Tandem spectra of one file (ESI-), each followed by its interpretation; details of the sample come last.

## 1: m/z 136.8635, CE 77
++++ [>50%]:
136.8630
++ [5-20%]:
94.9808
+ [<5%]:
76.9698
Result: Reads as inorganic or metal-containing ion. This scan alone may not settle the call. RT 9.4 min.

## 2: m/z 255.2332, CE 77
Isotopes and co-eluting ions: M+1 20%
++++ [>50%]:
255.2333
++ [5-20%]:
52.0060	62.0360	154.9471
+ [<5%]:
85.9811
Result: Best ion formula, uncertain: C16H31O2-. RT 9.4 min.

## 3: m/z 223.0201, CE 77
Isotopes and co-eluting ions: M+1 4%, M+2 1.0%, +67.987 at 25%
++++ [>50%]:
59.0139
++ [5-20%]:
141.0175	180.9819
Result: Probably not a sample metabolite as such: salt cluster ion, C6H9O6Na2-. RT 9.4 min.

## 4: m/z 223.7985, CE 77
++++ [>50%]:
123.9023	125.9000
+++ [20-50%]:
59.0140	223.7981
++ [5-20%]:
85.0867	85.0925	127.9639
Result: Reads as inorganic or metal-containing ion. This scan alone may not settle the call. RT 9.4 min.

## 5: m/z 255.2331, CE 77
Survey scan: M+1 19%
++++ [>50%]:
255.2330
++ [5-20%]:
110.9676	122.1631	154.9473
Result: Best ion formula, uncertain: C16H31O2-. RT 9.4 min.

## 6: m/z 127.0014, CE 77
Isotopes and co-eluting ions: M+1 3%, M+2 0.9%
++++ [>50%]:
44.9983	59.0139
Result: Probably not a sample metabolite as such: salt cluster ion, C3H4O4Na-. RT 9.4 min.

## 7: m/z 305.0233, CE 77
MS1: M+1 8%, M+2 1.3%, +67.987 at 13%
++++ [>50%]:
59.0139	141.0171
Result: Probably not a sample metabolite as such: salt cluster ion, C8H12O8Na3-. This scan alone may not settle the call. RT 9.4 min.

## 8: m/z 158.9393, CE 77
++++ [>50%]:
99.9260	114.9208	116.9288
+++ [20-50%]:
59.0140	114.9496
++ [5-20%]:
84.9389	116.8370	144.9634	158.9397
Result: Reads as inorganic or metal-containing ion. RT 9.4 min.

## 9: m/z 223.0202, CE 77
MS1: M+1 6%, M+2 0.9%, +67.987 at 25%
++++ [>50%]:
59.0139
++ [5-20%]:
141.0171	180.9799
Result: Probably not a sample metabolite as such: salt cluster ion, C6H9O6Na2-. RT 9.4 min.

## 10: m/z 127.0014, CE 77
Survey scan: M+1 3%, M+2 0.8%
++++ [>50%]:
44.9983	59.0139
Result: Probably not a sample metabolite as such: salt cluster ion, C3H4O4Na-. RT 9.4 min.

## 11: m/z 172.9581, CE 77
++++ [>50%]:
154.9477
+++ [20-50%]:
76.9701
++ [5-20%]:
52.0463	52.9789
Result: Best ion formula, uncertain: C2H5O5S2-. This scan alone may not settle the call. RT 9.4 min.
Assigned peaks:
  76.9701 CHO2S- (loss of CH4O3S)
  154.9477 C2H3O4S2- (loss of H2O)

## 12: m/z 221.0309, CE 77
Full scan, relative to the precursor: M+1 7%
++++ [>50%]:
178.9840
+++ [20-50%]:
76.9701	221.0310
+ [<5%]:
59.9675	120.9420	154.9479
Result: Reads as inorganic or metal-containing ion. RT 9.4 min.

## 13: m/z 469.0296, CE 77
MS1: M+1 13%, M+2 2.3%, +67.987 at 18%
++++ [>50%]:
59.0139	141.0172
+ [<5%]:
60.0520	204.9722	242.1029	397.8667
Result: Probably not a sample metabolite as such: salt cluster ion, C12H18O12Na5-. This scan alone may not settle the call. RT 9.4 min.

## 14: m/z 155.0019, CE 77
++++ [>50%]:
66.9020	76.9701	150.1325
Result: Best ion formula, uncertain: C3H7O5S-. RT 9.5 min.

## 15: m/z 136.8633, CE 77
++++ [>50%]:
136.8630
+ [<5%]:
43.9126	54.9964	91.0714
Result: Reads as inorganic or metal-containing ion. This scan alone may not settle the call. RT 9.5 min.

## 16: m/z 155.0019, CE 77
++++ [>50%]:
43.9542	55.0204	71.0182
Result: Best ion formula, uncertain: C3H7O5S-. This scan alone may not settle the call. RT 9.4 min.

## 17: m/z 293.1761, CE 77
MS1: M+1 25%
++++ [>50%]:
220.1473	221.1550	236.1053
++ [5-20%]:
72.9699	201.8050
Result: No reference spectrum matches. Tentative formulas, best first: C17H25O4- (80% of fragment height). Top candidate: [M+CH3COO]- of C15H22O2. RT 9.4 min.

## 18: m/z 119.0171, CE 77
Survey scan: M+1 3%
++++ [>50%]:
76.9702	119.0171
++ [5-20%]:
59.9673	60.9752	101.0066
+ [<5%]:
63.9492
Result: Best ion formula, uncertain: C4H7O2S-. Class: Sulfonyls. RT 9.4 min.
Assigned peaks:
  60.9752 CHOS- (loss of C3H6O)
  76.9702 CHO2S- (loss of C3H6)
  101.0066 C4H5OS- (loss of H2O)
  119.0171 C4H7O2S- (precursor)

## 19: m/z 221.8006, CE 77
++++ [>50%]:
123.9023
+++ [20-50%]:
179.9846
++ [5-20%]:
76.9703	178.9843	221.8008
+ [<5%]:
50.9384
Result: Reads as inorganic or metal-containing ion. RT 9.5 min.

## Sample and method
MS platform: Thermo Orbitrap Exploris 240
This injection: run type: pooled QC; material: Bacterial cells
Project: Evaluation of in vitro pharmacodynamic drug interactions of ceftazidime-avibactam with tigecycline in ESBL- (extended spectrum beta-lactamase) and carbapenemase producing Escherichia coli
